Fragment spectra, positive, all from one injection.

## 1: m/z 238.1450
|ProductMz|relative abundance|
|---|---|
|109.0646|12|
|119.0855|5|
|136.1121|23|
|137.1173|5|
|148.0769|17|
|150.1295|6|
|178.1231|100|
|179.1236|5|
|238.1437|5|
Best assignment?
Ion C13H20NO3+, likely [M+H]+ of C13H19NO3; structure open. Observed at 328 s.
Peaks:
- 109.0646 = C7H9O+
- 119.0855 = C9H11+
- 136.1121 = C9H14N+
- 148.0769 = C9H10NO+ (loss of C4H10O2)
- 178.1231 = C11H16NO+ (loss of C2H4O2)
- 238.1437 = precursor

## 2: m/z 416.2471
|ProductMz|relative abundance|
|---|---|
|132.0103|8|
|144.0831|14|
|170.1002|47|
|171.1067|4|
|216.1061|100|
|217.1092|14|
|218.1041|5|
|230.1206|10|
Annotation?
Tentative formulas, best first: C21H38NO5S+ (score 0.41, explains 67%). Observed at 309 s.

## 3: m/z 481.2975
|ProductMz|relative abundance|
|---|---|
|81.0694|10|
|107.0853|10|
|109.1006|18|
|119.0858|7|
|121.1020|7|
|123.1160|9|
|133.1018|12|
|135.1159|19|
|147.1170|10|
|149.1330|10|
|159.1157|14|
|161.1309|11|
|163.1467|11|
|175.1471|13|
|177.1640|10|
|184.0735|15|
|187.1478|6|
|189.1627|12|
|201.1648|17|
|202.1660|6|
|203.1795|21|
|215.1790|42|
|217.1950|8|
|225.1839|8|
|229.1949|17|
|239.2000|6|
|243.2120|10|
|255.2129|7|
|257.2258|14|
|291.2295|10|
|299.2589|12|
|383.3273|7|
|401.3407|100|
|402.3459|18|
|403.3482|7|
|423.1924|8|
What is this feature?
Ion C27H45O5S+, likely [M+H-2H2O]+ of C27H48O7S; structure open. Observed at 361 s.
Peaks:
- 81.0694 = C6H9+
- 107.0853 = C8H11+
- 109.1006 = C8H13+
- 119.0858 = C9H11+
- 121.1020 = C9H13+
- 133.1018 = C10H13+
- 147.1170 = C11H15+
- 149.1330 = C11H17+
- 177.1640 = C13H21+
- 184.0735 = C9H12O4+•
- 187.1478 = C14H19+
- 201.1648 = C15H21+
- 203.1795 = C15H23+
- 215.1790 = C16H23+
- 217.1950 = C16H25+
- 229.1949 = C17H25+
- 239.2000 = C15H27O2+
- 243.2120 = C18H27+
- 257.2258 = C19H29+
- 299.2589 = C18H35O3+
- 401.3407 = C27H45O2+ (loss of SO3)

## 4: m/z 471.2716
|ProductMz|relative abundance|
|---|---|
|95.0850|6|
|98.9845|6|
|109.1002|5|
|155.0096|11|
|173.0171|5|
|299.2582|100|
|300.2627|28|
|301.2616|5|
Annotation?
Best ion formula, uncertain: C21H44O9P+. This ion alone may not settle the call. Observed at 409 s.
Peaks:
- 95.0850 = C7H11+
- 98.9845 = H4O4P+
- 299.2582 = C18H35O3+

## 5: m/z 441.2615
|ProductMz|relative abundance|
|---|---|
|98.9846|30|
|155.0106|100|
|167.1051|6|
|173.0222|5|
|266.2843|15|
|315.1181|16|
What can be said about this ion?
Tentatively the lipid LPG O-14:1 (C20H41O8P, [M+H]+). Observed at 398 s.
Peaks:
- 98.9846 = H4O4P+
- 155.0106 = C3H8O5P+
- 173.0222 = C3H10O6P+

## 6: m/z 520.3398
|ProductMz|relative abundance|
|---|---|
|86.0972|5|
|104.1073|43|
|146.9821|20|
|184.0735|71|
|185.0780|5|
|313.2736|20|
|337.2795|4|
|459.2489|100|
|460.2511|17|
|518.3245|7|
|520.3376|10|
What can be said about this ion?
Ion formula C26H51NO7P+; adduct and structure open. Observed at 386 s.

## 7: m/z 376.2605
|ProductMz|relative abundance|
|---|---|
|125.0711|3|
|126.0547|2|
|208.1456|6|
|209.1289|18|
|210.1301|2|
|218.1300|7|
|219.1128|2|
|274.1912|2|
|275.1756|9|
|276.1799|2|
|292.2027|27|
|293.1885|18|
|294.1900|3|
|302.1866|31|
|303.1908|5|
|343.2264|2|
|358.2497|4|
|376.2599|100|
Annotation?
Likely CC(C)(C)C(=O)Nc1cc(NC(=O)C(C)(C)C)cc(NC(=O)C(C)(C)C)c1 (C21H33N3O3, [M+H]+). Class: Benzene and substituted derivatives. Observed at 353 s.
Peaks:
- 125.0711 = C6H9N2O+
- 126.0547 = C6H8NO2+
- 208.1456 = C11H18N3O+
- 209.1289 = C11H17N2O2+
- 218.1300 = C12H16N3O+
- 219.1128 = C12H15N2O2+
- 274.1912 = C16H24N3O+
- 275.1756 = C16H23N2O2+ from *c1cc(NC(=O)C(C)(C)C)cc(NC(=O)C(C)(C)C)c1
- 292.2027 = C16H26N3O2+ from *Nc1cc(NC(=O)C(C)(C)C)cc(NC(=O)C(C)(C)C)c1
- 293.1885 = C19H23N3+•
- 302.1866 = C17H24N3O2+ (loss of C4H10O)
- 358.2497 = C21H32N3O2+ (loss of H2O)
- 376.2599 = precursor
Structure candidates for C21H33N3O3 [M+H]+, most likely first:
- CC(C)(C)C(=O)Nc1cc(NC(=O)C(C)(C)C)cc(NC(=O)C(C)(C)C)c1 (0.71)
- something else (0.29)

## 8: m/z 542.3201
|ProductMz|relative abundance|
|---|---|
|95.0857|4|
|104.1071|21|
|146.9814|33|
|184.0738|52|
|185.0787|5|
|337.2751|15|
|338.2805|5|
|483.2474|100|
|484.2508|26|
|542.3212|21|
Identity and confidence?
Ion C26H50NNaO7P+, likely [M+Na]+ of C26H50NO7P; structure open. Class: Glycerophospholipids. Observed at 373 s.
Peaks:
- 95.0857 = C7H11+
- 104.1071 = C5H14NO+
- 146.9814 = C2H5NaO4P+
- 337.2751 = C21H37O3+
- 483.2474 = C23H41NaO7P+ (loss of C3H9N)
- 542.3212 = precursor

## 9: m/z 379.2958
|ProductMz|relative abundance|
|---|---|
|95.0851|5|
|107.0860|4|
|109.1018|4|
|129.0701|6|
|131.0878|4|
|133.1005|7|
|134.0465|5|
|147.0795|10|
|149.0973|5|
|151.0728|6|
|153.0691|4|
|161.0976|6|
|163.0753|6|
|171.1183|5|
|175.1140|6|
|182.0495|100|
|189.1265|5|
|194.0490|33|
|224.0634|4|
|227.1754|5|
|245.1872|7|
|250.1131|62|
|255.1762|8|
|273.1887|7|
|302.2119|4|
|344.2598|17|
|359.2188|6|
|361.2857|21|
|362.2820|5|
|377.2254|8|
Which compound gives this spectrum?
Losses from the precursor: H2O to 361.2857, H2O + NH3 to 344.2598. Low-mass fragments fit 134.0465 C5H4N5+, 129.0701 C10H9+. Observed at 299 s.

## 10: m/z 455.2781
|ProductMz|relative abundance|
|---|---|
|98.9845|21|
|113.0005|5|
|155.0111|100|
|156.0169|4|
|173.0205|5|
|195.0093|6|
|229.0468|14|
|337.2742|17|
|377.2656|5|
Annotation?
Ion C21H44O8P+, likely [M+H]+ of C21H43O8P; structure open. Class: Glycerophospholipids. Observed at 427 s.
Peaks:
- 98.9845 = H4O4P+
- 113.0005 = CH6O4P+
- 155.0111 = C3H8O5P+
- 173.0205 = C3H10O6P+
- 229.0468 = C6H14O7P+

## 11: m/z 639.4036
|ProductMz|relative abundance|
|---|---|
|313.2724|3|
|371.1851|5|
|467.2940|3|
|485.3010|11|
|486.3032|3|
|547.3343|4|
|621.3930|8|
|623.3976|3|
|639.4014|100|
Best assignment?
Ion formula C40H56NaO5+; adduct and structure open. This scan alone may not settle the call. Observed at 451 s.

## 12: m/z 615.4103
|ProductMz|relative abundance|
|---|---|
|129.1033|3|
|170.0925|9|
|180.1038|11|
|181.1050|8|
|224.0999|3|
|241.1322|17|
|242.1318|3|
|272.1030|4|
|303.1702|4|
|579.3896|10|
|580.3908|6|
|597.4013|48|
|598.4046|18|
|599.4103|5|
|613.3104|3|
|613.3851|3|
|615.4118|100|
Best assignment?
[M+H]+ of C34H54N4O6; best candidate, uncertain: CC(CCC(=O)O)C1CCC2C3C(O)CC4CC(NCCC(=O)NC(Cc5cncn5C)C(=O)O)CCC4(C)C3CCC12C. Class: Steroids and steroid derivatives. Observed at 291 s.
Peaks:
- 129.1033 = C6H13N2O+
- 170.0925 = C7H12N3O2+
- 241.1322 = C12H19NO4+•
- 272.1030 = C14H14N3O3+
- 303.1702 = C17H23N2O3+
- 579.3896 = C34H51N4O4+ (loss of 2 H2O)
- 597.4013 = C34H53N4O5+ (loss of H2O)
- 615.4118 = precursor
Structure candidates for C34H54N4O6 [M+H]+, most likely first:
- CC(CCC(=O)O)C1CCC2C3C(O)CC4CC(NCCC(=O)NC(Cc5cncn5C)C(=O)O)CCC4(C)C3CCC12C (0.53)
- CC(CCC(=O)NCCC(=O)NC(Cc1cncn1C)C(=O)O)C1CCC2C3CCC4CC(O)CCC4(C)C3CC(O)C12C (in silico) (0.06)
- something else (0.41)

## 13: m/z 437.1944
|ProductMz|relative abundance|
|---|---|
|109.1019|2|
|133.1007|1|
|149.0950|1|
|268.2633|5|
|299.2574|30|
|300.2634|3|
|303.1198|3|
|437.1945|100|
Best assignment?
Best ion formula, uncertain: C24H30NaO6+. This scan alone may not settle the call. Observed at 359 s.

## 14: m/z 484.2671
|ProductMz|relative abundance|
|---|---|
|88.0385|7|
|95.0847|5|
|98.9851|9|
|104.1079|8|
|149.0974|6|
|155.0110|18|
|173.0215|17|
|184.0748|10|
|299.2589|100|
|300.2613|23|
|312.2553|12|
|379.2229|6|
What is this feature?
Tentatively the lipid LPS 15:0 (C21H42NO9P, [M+H]+). Observed at 373 s.
Peaks:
- 88.0385 = C3H6NO2+
- 95.0847 = C7H11+
- 98.9851 = H4O4P+
- 104.1079 = C5H14NO+
- 155.0110 = C3H8O5P+
- 173.0215 = C3H10O6P+
- 299.2589 = C18H35O3+
- 312.2553 = C18H34NO3+

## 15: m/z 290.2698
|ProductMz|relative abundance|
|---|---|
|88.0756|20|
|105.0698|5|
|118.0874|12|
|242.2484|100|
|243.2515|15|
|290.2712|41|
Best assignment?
Best ion formula, uncertain: C16H36NO3+. Observed at 315 s.
Peaks:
- 88.0756 = C4H10NO+
- 105.0698 = C8H9+
- 118.0874 = C5H12NO2+
- 242.2484 = C15H32NO+ (loss of CH4O2)
- 290.2712 = precursor
Structure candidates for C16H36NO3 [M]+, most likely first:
- dodecyl-hydroxy-bis(2-hydroxyethyl)azanium, CCCCCCCCCCCC[N+](O)(CCO)CCO (0.43)
- something else (0.57)

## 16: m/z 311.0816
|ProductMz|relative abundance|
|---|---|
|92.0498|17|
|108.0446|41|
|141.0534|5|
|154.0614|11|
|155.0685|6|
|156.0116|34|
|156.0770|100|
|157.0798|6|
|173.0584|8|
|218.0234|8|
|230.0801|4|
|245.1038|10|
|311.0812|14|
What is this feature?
Likely Sulfadimethoxine, COc1cc(NS(=O)(=O)c2ccc(N)cc2)nc(OC)n1 (C12H14N4O4S, [M+H]+). Class: Benzene and substituted derivatives. Observed at 282 s.
Peaks:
- 92.0498 = C6H6N+ from *c1ccc(N)cc1
- 108.0446 = C6H6NO+
- 154.0614 = C6H8N3O2+ from *Nc1cc(OC)nc(OC)n1
- 156.0116 = C6H6NO2S+ from *S(=O)(=O)c1ccc(N)cc1
- 156.0770 = C6H10N3O2+ from *Nc1cc(OC)nc(OC)n1
- 218.0234 = C6H8N3O4S+ from *S(=O)(=O)Nc1cc(OC)nc(OC)n1
- 245.1038 = C12H13N4O2+ (loss of H2O2S)
- 311.0812 = precursor
Structure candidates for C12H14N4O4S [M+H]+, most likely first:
- Sulfadimethoxine, COc1cc(NS(=O)(=O)c2ccc(N)cc2)nc(OC)n1 (0.79)
- sulphamoprine, COc1cc(OC)nc(NS(=O)(=O)c2ccc(N)cc2)n1 (0.09)
- Sulfadoxine, COc1ncnc(NS(=O)(=O)c2ccc(N)cc2)c1OC (0.05)
- something else (0.07)

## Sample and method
Species: Kyphosus
MS platform: maXis
Sample: material: gut digesta; method: polar C18, ESI positive, DDA, maXis HD; extract: 50% MeOH/H2O; gut section: hindgut 2
Dataset: Fishgut Samples from Kona June 2019
